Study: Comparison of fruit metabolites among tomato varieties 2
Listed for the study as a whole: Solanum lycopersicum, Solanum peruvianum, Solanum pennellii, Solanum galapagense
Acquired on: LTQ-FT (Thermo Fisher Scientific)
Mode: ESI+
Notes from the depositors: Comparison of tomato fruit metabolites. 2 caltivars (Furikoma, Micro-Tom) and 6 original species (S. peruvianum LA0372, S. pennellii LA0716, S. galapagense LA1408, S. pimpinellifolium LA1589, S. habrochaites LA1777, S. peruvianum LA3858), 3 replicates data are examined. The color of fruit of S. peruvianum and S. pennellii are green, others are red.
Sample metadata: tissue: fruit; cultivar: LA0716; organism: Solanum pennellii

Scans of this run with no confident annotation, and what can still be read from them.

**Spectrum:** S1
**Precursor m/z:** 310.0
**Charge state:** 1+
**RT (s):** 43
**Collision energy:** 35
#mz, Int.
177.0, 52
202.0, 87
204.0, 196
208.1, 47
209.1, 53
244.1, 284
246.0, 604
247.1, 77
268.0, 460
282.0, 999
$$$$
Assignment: Likely inorganic or metal-containing ion. This scan alone may not settle the call.

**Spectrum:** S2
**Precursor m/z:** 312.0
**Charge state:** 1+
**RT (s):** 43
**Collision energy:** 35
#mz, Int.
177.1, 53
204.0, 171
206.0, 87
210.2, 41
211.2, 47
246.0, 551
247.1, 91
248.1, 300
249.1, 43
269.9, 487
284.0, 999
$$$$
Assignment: Likely inorganic or metal-containing ion. This scan alone may not settle the call.

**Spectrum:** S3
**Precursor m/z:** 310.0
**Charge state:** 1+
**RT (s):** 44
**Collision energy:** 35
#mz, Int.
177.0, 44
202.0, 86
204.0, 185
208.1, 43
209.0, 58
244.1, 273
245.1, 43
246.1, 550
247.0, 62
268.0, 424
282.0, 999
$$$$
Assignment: Likely inorganic or metal-containing ion. This scan alone may not settle the call.

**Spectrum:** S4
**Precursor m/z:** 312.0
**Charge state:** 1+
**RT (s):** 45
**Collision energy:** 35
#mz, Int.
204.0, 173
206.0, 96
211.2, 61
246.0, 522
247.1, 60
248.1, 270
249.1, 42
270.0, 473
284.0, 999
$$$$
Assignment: Likely inorganic or metal-containing ion. This scan alone may not settle the call.

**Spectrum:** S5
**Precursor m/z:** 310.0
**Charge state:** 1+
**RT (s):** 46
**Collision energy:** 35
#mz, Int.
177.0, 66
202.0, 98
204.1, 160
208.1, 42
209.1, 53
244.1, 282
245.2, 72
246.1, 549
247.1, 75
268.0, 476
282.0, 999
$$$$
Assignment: Likely inorganic or metal-containing ion. This scan alone may not settle the call.

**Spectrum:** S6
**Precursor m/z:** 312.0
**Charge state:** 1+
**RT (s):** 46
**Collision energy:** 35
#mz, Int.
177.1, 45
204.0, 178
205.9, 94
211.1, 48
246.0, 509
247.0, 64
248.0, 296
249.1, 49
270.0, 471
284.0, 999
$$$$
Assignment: Likely inorganic or metal-containing ion.

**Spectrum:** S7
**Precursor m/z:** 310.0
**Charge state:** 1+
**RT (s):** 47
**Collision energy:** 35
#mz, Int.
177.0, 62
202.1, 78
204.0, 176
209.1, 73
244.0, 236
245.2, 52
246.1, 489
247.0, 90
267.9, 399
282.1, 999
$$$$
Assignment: Likely inorganic or metal-containing ion. This scan alone may not settle the call.

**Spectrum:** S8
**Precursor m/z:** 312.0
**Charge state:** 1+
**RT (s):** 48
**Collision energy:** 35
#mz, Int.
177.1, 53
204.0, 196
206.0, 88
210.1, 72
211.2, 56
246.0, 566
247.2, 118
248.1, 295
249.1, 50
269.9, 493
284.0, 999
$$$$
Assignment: Likely inorganic or metal-containing ion. This scan alone may not settle the call.

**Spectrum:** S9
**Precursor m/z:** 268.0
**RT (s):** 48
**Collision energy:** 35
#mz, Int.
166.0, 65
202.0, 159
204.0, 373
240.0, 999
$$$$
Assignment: Likely inorganic or metal-containing ion. This scan alone may not settle the call.

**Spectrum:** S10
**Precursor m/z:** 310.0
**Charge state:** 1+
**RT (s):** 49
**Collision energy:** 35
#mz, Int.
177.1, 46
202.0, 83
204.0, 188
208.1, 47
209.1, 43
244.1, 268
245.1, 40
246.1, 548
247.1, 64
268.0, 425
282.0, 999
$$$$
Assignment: Likely inorganic or metal-containing ion. This scan alone may not settle the call.

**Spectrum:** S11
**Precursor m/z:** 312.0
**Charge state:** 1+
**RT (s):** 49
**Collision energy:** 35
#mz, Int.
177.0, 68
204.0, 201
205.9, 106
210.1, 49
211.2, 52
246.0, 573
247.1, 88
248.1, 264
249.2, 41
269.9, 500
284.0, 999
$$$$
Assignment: Likely inorganic or metal-containing ion. This scan alone may not settle the call.

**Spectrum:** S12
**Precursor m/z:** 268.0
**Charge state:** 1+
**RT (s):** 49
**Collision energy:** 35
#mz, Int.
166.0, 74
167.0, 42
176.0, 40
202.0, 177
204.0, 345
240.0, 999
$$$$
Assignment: Likely inorganic or metal-containing ion. This scan alone may not settle the call.

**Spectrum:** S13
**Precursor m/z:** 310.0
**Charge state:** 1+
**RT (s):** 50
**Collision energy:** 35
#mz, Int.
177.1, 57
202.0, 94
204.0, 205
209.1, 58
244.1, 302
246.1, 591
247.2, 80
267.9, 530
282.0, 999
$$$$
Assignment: Likely inorganic or metal-containing ion. This scan alone may not settle the call.

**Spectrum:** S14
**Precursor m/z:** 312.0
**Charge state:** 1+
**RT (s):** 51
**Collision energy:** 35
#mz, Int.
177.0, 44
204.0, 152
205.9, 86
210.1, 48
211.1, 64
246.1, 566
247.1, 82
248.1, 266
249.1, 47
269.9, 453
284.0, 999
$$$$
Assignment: Likely inorganic or metal-containing ion. This scan alone may not settle the call.

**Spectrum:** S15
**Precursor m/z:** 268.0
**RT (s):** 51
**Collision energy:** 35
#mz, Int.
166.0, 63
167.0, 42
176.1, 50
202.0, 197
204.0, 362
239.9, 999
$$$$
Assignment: Likely inorganic or metal-containing ion. This scan alone may not settle the call.

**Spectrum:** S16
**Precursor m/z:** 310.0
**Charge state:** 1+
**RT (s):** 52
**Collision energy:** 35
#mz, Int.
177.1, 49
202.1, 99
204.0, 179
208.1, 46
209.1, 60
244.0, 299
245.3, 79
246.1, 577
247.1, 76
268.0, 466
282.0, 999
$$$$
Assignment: Likely inorganic or metal-containing ion. This scan alone may not settle the call.
